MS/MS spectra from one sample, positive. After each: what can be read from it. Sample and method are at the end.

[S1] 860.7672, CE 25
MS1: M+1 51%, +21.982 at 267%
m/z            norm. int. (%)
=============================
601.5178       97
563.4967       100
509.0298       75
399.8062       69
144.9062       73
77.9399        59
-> Tentative composition C54H102NO6+. Much of the strong signal is not assigned to this ion. Eluted at 1385 s.

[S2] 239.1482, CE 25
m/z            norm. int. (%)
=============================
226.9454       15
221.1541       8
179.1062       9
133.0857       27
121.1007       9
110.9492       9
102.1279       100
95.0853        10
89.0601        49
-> Tentative composition C10H23O6+. Much of the strong signal is not assigned to this ion. The spectrum may be mixed. Eluted at 1364 s.

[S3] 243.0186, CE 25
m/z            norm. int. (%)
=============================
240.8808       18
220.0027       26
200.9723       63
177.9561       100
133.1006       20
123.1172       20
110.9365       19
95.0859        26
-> Mass differences fit C3H6 to 200.9723. The spectrum may be mixed. Eluted at 1399 s.

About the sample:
Acquired on: Thermo Q Exactive Plus Orbitrap
Study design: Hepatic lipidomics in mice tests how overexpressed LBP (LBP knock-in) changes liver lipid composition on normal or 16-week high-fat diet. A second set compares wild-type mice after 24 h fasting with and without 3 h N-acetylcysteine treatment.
This injection: run type: pooled QC; method: positive mode, reversed phase C18; chromatography: Reversed phase; ACQUITY UPLC CSH C18 (100 x 2.1mm,1.7um); material: Liver
Dataset: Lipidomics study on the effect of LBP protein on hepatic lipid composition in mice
